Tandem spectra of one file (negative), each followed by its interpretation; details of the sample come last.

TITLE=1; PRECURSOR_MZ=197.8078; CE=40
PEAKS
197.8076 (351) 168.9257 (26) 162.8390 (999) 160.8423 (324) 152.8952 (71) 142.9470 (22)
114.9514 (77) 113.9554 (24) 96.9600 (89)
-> Likely inorganic or metal-containing ion. This scan alone may not settle the call. Observed at 1.1 min.

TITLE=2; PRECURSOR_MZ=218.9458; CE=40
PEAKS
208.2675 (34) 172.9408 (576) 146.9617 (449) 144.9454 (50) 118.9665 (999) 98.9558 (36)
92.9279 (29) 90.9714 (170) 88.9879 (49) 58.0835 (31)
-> Likely inorganic or metal-containing ion. Observed at 1.1 min.

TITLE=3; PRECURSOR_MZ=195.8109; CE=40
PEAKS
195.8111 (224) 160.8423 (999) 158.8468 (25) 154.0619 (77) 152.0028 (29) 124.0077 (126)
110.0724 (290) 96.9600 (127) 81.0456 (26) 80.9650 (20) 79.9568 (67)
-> Likely inorganic or metal-containing ion. Observed at 1.1 min.

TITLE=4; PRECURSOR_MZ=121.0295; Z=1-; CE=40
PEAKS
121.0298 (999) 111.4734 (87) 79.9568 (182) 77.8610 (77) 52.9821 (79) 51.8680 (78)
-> Best ion formula, uncertain: C7H5O2-. Possibly formed in the source. Observed at 1.1 min.

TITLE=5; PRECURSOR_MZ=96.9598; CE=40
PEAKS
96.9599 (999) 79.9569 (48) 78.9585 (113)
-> Ion formula HO4S-; adduct and structure open. Possibly formed in the source. Observed at 1.1 min.

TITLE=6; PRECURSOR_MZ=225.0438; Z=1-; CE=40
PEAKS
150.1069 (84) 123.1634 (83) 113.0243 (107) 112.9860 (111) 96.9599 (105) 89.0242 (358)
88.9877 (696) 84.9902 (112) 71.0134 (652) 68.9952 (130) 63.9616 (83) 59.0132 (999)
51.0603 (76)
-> C7H13O6S-; most likely C7H14O6S as [M-H]-. No structure assigned. Observed at 1.1 min.
Ranked candidates for C7H14O6S [M-H]-: 2-(hydroxymethyl)-6-(sulfanylmethoxy)oxane-3,4,5-triol, OCC1OC(OCS)C(O)C(O)C1O, p=0.36; 2-(hydroxymethyl)-6-methylsulfanyloxyoxane-3,4,5-triol, CSOC1OC(CO)C(O)C(O)C1O, p=0.20; 6-(hydroxymethyl)-2-(sulfanylmethyl)oxane-2,3,4,5-tetrol, OCC1OC(O)(CS)C(O)C(O)C1O, p=0.03; not listed, p=0.41
Peaks: 113.0243: C5H5O3- (C2H8O3S lost); 96.9599: HO4S- (C7H12O2 lost); 89.0242: C3H5O3- (C4H8O3S lost); 88.9877: C2HO4- (C5H12O2S lost); 71.0134: C3H3O2- (C4H10O4S lost); 59.0132: C2H3O2- (C5H10O4S lost)

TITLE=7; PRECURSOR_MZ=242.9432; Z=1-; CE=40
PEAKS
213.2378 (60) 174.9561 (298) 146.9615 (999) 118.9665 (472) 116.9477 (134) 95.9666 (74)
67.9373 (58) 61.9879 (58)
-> Likely inorganic or metal-containing ion. Observed at 1.1 min.

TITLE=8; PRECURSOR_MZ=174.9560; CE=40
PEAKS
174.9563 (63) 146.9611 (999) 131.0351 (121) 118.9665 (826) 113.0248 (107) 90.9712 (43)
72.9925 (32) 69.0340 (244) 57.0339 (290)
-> Probably not a sample metabolite as such: calcium adduct ion, CaC3H3O6-. Observed at 1.1 min.

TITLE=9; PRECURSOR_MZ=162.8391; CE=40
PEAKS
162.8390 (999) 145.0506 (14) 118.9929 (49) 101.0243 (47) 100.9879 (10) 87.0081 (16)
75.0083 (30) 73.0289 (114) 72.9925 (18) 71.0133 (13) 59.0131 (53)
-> No formula scored well. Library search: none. Observed at 1.1 min.

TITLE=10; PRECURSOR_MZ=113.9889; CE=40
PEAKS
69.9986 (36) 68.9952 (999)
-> [M-H]- of C2HF3O2, probably Trifluoroacetic acid, O=C(O)C(F)(F)F. What was isolated is the M+1 isotope of that ion. Observed at 1.1 min.

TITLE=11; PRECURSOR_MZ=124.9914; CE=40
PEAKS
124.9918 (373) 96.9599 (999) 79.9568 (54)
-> Ethyl sulfate, CCOS(=O)(=O)O; C2H6O4S, [M-H]-. No standard was run. Likely class: Organic sulfuric acids and derivatives. Observed at 1.2 min.
Ranked candidates for C2H6O4S [M-H]-: Ethyl sulfate, CCOS(=O)(=O)O, p=0.96; not listed, p=0.04
Peaks: 124.9918: C2H5O4S- (precursor); 96.9599: HO4S- hydrogen sulfate

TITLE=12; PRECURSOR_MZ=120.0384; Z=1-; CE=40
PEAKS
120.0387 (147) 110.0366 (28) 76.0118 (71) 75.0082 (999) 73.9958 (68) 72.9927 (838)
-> Likely 4-Deoxythreonic acid, CC(O)C(O)C(=O)O or a close isomer (C4H8O4, [M-H]-). Likely class: Organooxygen compounds. What was isolated is the M+1 isotope of that ion. Observed at 1.2 min.

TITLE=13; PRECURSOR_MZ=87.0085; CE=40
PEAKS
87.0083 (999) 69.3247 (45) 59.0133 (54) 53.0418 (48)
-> Best ion formula, uncertain: C3H3O3-. This scan alone may not settle the call. Observed at 1.2 min.

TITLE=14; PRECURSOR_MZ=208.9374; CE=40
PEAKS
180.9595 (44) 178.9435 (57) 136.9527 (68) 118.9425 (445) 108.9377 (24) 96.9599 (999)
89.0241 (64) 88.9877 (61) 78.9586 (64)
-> Likely inorganic or metal-containing ion. The spectrum may be mixed. Observed at 1.2 min.

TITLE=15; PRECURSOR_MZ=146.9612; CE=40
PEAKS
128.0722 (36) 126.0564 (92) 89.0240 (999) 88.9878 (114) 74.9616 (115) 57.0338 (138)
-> No formula scored well. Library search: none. The spectrum may be mixed. Observed at 1.2 min.

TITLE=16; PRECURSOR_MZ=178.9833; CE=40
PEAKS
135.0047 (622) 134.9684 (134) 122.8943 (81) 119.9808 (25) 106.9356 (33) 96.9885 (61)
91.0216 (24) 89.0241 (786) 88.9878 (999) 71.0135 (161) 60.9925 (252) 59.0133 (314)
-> Possibly a dimer of the ion at 88.9878. No formula scored well. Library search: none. The spectrum may be mixed. Observed at 1.2 min.

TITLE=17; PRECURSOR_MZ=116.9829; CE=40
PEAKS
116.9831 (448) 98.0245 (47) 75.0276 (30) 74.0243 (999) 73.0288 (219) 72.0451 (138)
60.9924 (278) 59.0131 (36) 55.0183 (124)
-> C3HO5-; most likely C3H2O5 as [M-H]-. No structure assigned. Some main peaks are unassigned, so the spectrum may be mixed. Observed at 1.2 min.

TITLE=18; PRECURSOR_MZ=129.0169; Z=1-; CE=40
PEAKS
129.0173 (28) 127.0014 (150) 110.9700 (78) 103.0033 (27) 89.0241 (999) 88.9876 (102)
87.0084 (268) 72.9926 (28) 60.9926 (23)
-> No formula scored well. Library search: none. Observed at 1.2 min.

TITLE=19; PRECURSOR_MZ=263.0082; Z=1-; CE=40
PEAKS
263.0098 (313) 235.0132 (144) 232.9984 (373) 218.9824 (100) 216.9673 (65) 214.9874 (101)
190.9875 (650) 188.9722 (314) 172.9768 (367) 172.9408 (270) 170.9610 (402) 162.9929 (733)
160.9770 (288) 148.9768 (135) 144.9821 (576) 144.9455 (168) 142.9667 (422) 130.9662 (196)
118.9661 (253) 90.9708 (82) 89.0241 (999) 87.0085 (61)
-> Likely inorganic or metal-containing ion. Observed at 1.2 min.

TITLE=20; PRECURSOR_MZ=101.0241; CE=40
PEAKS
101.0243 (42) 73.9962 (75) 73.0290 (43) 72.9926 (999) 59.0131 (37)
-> Best ion formula, uncertain: C4H5O3-. Observed at 1.2 min.
Peaks: 101.0243: C4H5O3- (precursor); 73.0290: C3H5O2- (CO lost); 72.9926: C2HO3- (C2H4 lost)

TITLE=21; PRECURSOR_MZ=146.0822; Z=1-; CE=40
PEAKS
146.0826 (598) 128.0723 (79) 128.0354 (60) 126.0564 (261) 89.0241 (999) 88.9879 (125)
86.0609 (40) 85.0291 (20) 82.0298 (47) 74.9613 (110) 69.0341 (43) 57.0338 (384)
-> C6H12NO3-; most likely C6H13NO3 as [M-H]-. No structure assigned. Observed at 1.2 min.
Ranked candidates for C6H13NO3 [M-H]-: Deoxyfuconojirimycin, CC1NCC(O)C(O)C1O, p=0.10; not listed, p=0.90
Peaks: 146.0826: C6H12NO3- (precursor); 128.0723: C6H10NO2- (H2O lost); 89.0241: C3H5O3- (C3H7N lost); 86.0609: C4H8NO- (C2H4O2 lost); 82.0298: C4H4NO- (C2H8O2 lost); 69.0341: C4H5O- (C2H7NO2 lost); 57.0338: C3H5O- (C3H7NO2 lost)

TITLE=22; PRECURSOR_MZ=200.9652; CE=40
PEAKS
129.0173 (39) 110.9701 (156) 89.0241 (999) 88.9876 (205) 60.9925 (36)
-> Likely inorganic or metal-containing ion. This scan alone may not settle the call. The spectrum may be mixed. Observed at 1.2 min.

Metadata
Sample origin: Canis lupus familiaris
Instrument: Thermo Q Exactive Orbitrap
Material: serum
Run details: chromatography: Reversed phase; ACE Excel 2 C18-PFP (100 x 2.1mm, 2um)
Data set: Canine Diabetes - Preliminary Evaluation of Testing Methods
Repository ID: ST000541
